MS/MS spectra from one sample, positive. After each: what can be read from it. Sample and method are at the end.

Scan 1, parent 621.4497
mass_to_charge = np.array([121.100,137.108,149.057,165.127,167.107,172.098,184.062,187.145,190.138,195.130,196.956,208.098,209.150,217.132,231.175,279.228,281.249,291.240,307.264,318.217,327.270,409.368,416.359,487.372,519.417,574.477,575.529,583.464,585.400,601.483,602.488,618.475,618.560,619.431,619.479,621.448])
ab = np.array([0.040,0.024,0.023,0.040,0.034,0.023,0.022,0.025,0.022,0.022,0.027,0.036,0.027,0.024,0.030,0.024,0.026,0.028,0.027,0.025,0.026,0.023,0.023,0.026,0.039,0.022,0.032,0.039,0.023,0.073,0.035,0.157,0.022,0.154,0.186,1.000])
By mass alone: 165.127 C11H17O+. Retention time: 675 s.

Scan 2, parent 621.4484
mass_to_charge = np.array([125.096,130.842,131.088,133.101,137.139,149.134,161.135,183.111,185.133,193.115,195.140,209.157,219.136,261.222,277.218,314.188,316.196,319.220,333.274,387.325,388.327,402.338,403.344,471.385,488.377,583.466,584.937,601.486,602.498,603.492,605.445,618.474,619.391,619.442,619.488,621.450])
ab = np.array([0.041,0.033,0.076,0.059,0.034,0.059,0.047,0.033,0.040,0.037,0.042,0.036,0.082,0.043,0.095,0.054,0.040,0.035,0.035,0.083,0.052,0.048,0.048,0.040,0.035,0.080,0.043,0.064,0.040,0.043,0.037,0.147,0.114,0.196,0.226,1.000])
By mass alone: 133.101 C10H13+, 125.096 C8H13O+. Retention time: 679 s.

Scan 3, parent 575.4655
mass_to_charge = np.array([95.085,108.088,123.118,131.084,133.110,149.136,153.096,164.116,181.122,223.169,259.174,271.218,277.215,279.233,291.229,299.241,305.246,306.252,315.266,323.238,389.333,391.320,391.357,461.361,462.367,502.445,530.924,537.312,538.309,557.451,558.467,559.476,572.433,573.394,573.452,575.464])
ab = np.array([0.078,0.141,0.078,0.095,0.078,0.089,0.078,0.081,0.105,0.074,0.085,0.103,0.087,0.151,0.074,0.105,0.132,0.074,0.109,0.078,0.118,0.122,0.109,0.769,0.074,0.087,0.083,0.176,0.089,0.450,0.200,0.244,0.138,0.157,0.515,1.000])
Ion formula probably C36H63O5+. This scan alone may not settle the call. Retention time: 682 s.

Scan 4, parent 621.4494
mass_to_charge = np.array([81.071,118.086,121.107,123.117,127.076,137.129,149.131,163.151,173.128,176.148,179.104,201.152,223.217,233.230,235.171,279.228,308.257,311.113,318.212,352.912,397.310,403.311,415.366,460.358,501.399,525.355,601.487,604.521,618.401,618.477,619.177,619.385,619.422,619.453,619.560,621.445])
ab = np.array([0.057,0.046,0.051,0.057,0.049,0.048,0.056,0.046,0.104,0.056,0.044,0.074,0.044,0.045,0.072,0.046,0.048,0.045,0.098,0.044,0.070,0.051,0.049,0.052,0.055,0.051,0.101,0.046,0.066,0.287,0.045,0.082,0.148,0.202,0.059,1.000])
By mass alone: 173.128 C8H17N2O2+, 118.086 C5H12NO2+. Retention time: 683 s.

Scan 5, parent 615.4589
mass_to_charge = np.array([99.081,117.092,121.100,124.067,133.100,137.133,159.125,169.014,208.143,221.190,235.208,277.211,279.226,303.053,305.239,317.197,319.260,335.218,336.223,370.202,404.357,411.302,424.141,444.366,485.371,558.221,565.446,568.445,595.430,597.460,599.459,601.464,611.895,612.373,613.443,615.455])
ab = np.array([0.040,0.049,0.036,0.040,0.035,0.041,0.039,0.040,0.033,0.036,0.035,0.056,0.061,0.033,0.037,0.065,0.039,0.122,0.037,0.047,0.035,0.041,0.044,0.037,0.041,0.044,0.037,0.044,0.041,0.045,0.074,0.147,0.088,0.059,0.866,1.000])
Ion formula probably C36H64NaO6+. Retention time: 676 s.

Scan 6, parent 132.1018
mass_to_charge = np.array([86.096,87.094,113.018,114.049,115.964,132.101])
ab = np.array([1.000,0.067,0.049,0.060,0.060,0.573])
label = ["C5H12N+ (loss of CH2O2)","","","","","precursor"]
[M+H]+ of C6H13NO2; a weak lead is Leucine, CC(C)CC(N)C(=O)O or something close to it. Class: Carboxylic acids and derivatives. Retention time: 673 s.
Chance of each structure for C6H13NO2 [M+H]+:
  Leucine, CC(C)CC(N)C(=O)O 0.65
  Isoleucine, CCC(C)C(N)C(=O)O 0.05
  something else 0.30

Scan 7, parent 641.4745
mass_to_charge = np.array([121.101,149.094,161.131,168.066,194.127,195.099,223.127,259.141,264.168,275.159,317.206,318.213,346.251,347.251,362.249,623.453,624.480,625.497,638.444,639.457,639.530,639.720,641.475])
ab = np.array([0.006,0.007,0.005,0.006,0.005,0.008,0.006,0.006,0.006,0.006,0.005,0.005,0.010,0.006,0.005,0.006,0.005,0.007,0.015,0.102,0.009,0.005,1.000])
Ion formula probably C38H66NaO6+. Retention time: 672 s.

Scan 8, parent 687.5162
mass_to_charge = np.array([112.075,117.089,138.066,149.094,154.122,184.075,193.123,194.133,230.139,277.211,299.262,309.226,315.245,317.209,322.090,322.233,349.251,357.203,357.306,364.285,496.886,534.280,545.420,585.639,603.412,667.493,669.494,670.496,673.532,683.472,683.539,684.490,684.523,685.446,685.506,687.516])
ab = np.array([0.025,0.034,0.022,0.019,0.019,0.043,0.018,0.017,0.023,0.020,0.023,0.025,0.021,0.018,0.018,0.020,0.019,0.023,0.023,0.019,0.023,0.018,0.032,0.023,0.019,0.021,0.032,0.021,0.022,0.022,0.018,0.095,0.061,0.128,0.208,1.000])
By mass alone: 138.066 C6H8N3O+, 112.075 C6H10NO+. Retention time: 680 s.

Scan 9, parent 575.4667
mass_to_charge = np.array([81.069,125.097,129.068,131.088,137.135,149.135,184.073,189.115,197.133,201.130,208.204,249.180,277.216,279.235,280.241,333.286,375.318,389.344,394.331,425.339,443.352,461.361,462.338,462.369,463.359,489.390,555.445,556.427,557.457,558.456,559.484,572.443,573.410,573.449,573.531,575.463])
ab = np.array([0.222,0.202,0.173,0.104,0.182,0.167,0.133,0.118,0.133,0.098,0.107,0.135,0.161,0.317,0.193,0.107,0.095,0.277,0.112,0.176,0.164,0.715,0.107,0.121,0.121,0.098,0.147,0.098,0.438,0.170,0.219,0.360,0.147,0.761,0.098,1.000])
Tentative formulas, best first: C36H63O5+ (38% of fragment height). If C36H63O5+: peaks explained: 557.457 C36H61O4+, 461.361 C29H49O4+, 443.352 C29H47O3+, 277.216 C18H29O2+, 197.133 C15H17+, 81.069 C6H9+. Precursor loses H2O to 557.457. Retention time: 677 s.

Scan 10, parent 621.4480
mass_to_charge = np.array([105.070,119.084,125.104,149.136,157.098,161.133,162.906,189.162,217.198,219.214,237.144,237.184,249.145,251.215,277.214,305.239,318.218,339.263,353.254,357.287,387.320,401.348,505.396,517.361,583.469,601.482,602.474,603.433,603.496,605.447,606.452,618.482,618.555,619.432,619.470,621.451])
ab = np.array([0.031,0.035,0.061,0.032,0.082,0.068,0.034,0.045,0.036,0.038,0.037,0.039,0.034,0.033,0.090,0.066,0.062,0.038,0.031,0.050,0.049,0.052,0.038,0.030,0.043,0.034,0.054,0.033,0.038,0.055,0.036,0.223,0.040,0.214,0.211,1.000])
By mass alone: 105.070 C8H9+. Retention time: 681 s.

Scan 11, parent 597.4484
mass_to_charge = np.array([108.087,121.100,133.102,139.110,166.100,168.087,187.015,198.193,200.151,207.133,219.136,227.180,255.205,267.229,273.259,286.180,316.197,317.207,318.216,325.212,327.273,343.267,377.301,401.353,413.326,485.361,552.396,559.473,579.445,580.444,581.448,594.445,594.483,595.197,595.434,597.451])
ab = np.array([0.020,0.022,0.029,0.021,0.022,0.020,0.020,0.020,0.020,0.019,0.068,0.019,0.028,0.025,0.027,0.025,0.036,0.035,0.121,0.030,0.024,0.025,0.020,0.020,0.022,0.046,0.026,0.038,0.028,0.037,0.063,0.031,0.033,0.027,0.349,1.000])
Ion formula probably C38H61O5+. This scan alone may not settle the call. Retention time: 672 s.

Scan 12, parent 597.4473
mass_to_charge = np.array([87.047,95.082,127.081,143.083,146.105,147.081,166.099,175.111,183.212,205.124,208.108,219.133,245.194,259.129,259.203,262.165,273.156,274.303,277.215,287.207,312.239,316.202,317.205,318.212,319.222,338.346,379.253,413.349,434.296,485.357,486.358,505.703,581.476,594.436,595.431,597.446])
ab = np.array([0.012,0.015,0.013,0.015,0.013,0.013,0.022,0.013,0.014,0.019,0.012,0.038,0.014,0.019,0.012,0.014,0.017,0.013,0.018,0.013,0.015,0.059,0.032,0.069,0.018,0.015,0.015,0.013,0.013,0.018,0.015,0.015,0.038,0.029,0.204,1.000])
Ion formula probably C36H62NaO5+. This ion alone may not settle the call. Retention time: 673 s.

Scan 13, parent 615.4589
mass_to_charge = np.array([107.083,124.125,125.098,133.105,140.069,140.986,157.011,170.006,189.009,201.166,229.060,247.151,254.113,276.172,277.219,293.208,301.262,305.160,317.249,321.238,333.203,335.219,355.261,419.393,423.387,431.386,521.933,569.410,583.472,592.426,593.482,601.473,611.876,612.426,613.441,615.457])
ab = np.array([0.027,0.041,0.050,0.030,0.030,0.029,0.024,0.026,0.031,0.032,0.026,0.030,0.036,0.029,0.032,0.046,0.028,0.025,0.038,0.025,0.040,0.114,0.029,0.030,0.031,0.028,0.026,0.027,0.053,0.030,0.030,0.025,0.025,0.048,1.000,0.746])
Ion formula probably C36H64NaO6+. Retention time: 675 s.

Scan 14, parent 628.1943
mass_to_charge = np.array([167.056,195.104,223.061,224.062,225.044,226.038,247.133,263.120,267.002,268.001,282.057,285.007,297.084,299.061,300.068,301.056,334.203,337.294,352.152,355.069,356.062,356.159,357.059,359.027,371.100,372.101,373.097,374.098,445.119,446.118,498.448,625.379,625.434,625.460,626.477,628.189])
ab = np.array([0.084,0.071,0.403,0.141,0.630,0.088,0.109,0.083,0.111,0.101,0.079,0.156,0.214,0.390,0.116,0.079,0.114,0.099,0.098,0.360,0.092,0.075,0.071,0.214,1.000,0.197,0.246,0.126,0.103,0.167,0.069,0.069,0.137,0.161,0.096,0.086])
Reads as siloxane background ion. Retention time: 681 s.

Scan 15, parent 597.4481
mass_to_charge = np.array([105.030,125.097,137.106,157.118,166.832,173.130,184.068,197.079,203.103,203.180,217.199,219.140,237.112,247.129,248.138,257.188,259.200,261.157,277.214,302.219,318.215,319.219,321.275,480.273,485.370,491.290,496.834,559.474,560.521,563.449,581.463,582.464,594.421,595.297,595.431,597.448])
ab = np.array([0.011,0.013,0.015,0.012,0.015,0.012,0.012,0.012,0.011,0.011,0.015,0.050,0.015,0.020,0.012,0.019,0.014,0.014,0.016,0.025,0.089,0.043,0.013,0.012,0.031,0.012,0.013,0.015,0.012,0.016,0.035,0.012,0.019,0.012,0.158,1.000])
Ion formula probably C36H62NaO5+. This ion alone may not settle the call. Retention time: 676 s.

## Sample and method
Species: Mus musculus
Instrument: maXis
Strain: C57Bl/6
Extract: ethanol-water (9:1)
Antibiotics: none
Method: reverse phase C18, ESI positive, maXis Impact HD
Health: HCC
Material: feces
Treatment: high-fat diet
Time: 11 months
Study: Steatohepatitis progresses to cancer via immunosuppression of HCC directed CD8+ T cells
